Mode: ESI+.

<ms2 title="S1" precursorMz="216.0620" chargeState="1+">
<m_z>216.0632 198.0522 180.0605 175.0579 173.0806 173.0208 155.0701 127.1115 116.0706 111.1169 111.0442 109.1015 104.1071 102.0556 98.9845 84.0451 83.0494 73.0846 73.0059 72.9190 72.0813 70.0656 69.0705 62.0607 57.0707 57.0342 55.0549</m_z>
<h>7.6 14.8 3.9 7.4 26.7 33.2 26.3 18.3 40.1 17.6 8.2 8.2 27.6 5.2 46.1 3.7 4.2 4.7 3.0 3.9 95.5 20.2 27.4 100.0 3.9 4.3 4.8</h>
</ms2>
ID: Likely glycerol-3-phosphoethanolamine, NCCOP(=O)(O)OCC(O)CO (C5H14NO6P, [M+H]+). Confidence 0.83. Elutes at 1.5 min.
Structure candidates for C5H14NO6P [M+H]+, most likely first: glycerol-3-phosphoethanolamine, NCCOP(=O)(O)OCC(O)CO (0.83) | not listed (0.17)
Annotated peaks: 216.0632 C5H15NO6P+ (precursor) | 198.0522 C5H13NO5P+ (loss of H2O) | 173.0208 C3H10O6P+ (loss of C2H5N) | 116.0706 C5H10NO2+ (loss of H5O4P) | 104.1071 C5H14NO+ | 102.0556 C4H8NO2+ | 98.9845 H4O4P+ | 83.0494 C5H7O+ | 72.0813 C4H10N+ | 70.0656 C4H8N+ | 69.0705 C5H9+ | 62.0607 C2H8NO+ | 57.0342 C3H5O+ | 55.0549 C4H7+

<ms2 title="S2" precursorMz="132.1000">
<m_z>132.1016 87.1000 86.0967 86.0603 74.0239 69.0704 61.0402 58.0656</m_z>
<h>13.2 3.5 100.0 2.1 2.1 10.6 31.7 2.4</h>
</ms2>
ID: Likely formula C6H13NO2 ([M+H]+, ion C6H14NO2+). Likely class: Carboxylic acids and derivatives. Confidence 0.73. Elutes at 1.5 min.
Structure candidates for C6H13NO2 [M+H]+, most likely first: Isoleucine, CCC(C)C(N)C(=O)O (0.18) | Leucine, CC(C)CC(N)C(=O)O (0.08) | Norleucine, CCCCC(N)C(=O)O (0.05) | not listed (0.69)
Annotated peaks: 132.1016 C6H14NO2+ (precursor) | 86.0967 C5H12N+ (loss of CH2O2) | 69.0704 C5H9+ (loss of CH5NO2)

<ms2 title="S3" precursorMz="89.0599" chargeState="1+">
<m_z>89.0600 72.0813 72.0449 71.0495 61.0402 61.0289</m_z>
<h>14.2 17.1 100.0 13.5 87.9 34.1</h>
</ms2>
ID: Tentative composition C4H9O2+. May be an in-source fragment. Some main peaks are unassigned, so the spectrum may be mixed. Elutes at 1.6 min.

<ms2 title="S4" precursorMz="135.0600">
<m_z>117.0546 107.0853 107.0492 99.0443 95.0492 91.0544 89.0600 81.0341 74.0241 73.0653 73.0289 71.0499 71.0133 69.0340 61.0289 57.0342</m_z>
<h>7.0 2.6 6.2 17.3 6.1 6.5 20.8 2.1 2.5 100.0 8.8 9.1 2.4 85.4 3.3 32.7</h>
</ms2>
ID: Small ions: 73.0653 C4H9O+, 71.0499 C4H7O+, 57.0342 C3H5O+. Elutes at 1.6 min.

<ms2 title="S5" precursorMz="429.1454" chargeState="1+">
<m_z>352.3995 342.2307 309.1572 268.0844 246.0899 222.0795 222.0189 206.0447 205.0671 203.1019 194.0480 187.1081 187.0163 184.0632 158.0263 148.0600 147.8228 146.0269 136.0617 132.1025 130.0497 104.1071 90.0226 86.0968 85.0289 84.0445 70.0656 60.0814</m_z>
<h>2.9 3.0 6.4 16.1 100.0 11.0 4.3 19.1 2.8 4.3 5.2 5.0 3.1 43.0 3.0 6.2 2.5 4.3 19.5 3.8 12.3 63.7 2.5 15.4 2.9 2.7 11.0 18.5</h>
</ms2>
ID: Small ions: 130.0497 C5H8NO3+, 104.1071 C5H14NO+, 86.0968 C5H12N+, 70.0656 C4H8N+, 60.0814 C3H10N+. Commonly read as 104.1071 (choline), 86.0968 (leucine or isoleucine immonium), though other structures fit. Candidate ion formulas, none certain: C22H25N2O5S+ (score 0.25, explains 94%). Elutes at 1.6 min.

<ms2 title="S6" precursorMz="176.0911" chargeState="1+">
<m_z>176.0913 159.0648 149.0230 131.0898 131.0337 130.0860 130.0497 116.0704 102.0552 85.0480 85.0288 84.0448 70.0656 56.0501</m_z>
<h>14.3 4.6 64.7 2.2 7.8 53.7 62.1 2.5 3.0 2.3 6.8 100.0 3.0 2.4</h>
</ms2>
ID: Likely Poly(gamma-ethyl L-glutamate), CCOC(=O)CCC(N)C(=O)O (C7H13NO4, [M+H]+). Likely class: Carboxylic acids and derivatives. Confidence 0.75. Elutes at 1.6 min.
Structure candidates for C7H13NO4 [M+H]+, most likely first: Poly(gamma-ethyl L-glutamate), CCOC(=O)CCC(N)C(=O)O (0.75) | not listed (0.25)
Annotated peaks: 176.0913 C7H14NO4+ (precursor) | 159.0648 C7H11O4+ (loss of NH3) | 131.0337 C5H7O4+ (loss of C2H7N) | 130.0860 C6H12NO2+ (loss of CH2O2) | 130.0497 C5H8NO3+ (loss of C2H6O) | 85.0288 C4H5O2+ (loss of C3H9NO2) | 84.0448 C4H6NO+ (loss of C3H8O3)

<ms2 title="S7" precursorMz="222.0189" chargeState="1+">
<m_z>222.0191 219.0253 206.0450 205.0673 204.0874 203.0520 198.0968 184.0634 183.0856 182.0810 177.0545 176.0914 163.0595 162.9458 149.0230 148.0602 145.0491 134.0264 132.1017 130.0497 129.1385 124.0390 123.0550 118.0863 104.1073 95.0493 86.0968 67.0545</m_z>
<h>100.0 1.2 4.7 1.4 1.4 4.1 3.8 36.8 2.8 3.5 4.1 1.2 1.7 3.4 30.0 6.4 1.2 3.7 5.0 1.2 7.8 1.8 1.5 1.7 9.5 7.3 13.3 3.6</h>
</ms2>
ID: Tentative composition C5H13KNO4S+. This spectrum alone may not be enough to confirm it. Elutes at 1.6 min.

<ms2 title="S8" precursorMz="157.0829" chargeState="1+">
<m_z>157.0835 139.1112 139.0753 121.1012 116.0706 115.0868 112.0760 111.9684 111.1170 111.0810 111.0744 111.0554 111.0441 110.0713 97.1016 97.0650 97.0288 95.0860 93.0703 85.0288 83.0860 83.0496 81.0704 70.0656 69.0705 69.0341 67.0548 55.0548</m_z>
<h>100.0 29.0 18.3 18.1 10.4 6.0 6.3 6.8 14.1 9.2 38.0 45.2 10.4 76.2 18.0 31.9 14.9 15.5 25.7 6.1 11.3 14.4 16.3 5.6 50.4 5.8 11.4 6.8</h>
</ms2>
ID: Tentative composition C6H14NaO3+. This scan alone may not settle the call. Elutes at 1.6 min.

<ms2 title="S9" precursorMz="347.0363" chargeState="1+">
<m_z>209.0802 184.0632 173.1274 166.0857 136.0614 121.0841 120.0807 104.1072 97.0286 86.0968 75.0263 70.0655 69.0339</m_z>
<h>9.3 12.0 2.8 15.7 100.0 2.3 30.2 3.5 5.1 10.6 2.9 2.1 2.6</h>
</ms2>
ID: Small ions: 120.0807 C8H10N+, 97.0286 C5H5O2+, 86.0968 C5H12N+. Commonly read as 120.0807 (phenylalanine immonium), though other structures fit. Elutes at 1.6 min.

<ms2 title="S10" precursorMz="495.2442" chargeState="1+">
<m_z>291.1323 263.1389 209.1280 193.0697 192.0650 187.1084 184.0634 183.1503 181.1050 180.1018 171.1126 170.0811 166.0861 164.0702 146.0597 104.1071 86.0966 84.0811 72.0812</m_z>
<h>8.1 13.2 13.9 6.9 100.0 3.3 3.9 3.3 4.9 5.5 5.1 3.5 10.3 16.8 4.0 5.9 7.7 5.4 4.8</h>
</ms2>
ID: [M+H]+ of C23H34N4O8; best candidate, uncertain: Ustiloxin D, CCC1(C)Oc2cc(ccc2O)C(O)C(NC)C(O)=NC(C(C)C)C(O)=NC1C(=O)NCC(=O)O. Confidence 0.68. Elutes at 1.6 min.
Structure candidates for C23H34N4O8 [M+H]+, most likely first: Ustiloxin D, CCC1(C)Oc2cc(ccc2O)C(O)C(NC)C(O)=NC(C(C)C)C(O)=NC1C(=O)NCC(=O)O (0.68) | not listed (0.32)
Annotated peaks: 291.1323 C15H19N2O4+ | 263.1389 C14H19N2O3+ | 209.1280 C11H17N2O2+ | 192.0650 C10H10NO3+ | 180.1018 C10H14NO2+ | 171.1126 C8H15N2O2+ | 166.0861 C9H12NO2+ | 164.0702 C9H10NO2+ | 104.1071 C5H14NO+ | 86.0966 C5H12N+ | 84.0811 C5H10N+ | 72.0812 C4H10N+

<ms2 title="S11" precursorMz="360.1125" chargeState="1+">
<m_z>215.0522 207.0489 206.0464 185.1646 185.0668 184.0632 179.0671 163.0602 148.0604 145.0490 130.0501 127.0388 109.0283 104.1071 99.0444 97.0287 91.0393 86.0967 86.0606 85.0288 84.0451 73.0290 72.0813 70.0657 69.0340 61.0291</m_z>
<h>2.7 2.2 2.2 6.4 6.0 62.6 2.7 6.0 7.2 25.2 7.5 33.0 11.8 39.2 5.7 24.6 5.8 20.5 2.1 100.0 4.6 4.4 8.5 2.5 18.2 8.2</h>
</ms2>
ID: Tentative composition C11H22NO12+. Confidence 0.83. Elutes at 1.6 min.
Annotated peaks: 163.0602 C6H11O5+ | 145.0490 C6H9O4+ | 127.0388 C6H7O3+ | 109.0283 C6H5O2+ | 99.0444 C5H7O2+ | 97.0287 C5H5O2+ | 91.0393 C3H7O3+ | 85.0288 C4H5O2+ | 73.0290 C3H5O2+ | 69.0340 C4H5O+ | 61.0291 C2H5O2+

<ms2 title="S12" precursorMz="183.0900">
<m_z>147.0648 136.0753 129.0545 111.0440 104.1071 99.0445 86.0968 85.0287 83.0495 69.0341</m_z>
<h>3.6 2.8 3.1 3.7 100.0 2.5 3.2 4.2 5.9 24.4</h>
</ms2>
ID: Small ions: 104.1071 C5H14NO+. Commonly read as 104.1071 (choline), though other structures fit. Elutes at 1.6 min.

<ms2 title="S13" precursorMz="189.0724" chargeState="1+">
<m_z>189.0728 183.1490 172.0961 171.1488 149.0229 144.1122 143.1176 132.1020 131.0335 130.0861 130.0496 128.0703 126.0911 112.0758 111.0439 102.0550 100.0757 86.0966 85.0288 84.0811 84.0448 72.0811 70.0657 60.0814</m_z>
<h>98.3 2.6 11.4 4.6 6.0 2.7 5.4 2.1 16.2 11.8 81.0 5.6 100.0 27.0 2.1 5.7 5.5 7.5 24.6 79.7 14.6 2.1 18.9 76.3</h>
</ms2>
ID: Small ions: 130.0496 C5H8NO3+. Elutes at 1.6 min.

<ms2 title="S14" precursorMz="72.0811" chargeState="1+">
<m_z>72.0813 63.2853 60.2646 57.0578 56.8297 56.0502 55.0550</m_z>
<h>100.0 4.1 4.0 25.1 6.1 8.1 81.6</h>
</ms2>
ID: Tentative composition C4H10N+. Confidence 0.87. Elutes at 1.6 min.
Annotated peaks: 72.0813 C4H10N+ (precursor) | 56.0502 C3H6N+ (loss of CH4) | 55.0550 C4H7+ (loss of NH3)

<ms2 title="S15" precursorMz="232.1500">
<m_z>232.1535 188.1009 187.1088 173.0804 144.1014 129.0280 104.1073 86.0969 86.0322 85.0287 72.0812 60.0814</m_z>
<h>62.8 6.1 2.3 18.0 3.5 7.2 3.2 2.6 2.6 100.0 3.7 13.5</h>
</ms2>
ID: Small ions: 60.0814 C3H10N+. Elutes at 1.6 min.

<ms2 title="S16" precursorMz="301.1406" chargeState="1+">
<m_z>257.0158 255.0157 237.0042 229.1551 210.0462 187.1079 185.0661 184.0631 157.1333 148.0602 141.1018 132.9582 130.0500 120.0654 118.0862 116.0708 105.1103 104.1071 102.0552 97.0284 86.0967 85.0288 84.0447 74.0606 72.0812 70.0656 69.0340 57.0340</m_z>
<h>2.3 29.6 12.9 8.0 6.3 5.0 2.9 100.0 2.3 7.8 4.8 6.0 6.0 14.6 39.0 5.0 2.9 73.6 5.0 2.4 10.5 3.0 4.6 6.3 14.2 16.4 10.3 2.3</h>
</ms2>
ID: Small ions: 130.0500 C5H8NO3+, 120.0654 C4H10NO3+, 118.0862 C5H12NO2+, 116.0708 C5H10NO2+, 104.1071 C5H14NO+, 102.0552 C4H8NO2+, 86.0967 C5H12N+, 74.0606 C3H8NO+, 72.0812 C4H10N+, 70.0656 C4H8N+, 69.0340 C4H5O+. Commonly read as 104.1071 (choline), 70.0656 (proline immonium), though other structures fit. Elutes at 1.7 min.

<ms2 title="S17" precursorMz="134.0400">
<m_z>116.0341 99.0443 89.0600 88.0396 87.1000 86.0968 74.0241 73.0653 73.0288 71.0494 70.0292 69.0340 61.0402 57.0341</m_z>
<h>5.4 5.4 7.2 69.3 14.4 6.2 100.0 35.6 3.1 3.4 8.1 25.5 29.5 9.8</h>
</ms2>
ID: Small ions: 89.0600 C4H9O2+, 73.0653 C4H9O+, 70.0292 C3H4NO+, 57.0341 C3H5O+. Elutes at 1.7 min.

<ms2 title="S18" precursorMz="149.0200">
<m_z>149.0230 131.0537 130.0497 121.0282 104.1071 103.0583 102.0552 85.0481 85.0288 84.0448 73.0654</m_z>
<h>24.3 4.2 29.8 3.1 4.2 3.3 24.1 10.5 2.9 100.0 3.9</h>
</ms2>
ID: Composition C6H6NaO3+; not identified further. This ion alone may not settle the call. Some main peaks are unassigned, so the spectrum may be mixed. Elutes at 1.7 min.

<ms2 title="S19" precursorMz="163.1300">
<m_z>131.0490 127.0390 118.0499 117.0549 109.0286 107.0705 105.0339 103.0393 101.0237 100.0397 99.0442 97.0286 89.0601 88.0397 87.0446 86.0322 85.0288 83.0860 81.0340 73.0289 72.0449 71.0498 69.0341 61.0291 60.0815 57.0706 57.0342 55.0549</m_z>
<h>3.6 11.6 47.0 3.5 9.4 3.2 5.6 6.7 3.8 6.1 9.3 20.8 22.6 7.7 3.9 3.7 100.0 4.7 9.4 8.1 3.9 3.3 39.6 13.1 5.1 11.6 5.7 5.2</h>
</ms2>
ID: Small ions: 89.0601 C4H9O2+. Commonly read as 89.0601 (polyethylene glycol unit), though other structures fit. Elutes at 1.7 min.

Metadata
Listed for the study as a whole: Bacteria, Fungi
MS platform: Q Exactive Plus
Run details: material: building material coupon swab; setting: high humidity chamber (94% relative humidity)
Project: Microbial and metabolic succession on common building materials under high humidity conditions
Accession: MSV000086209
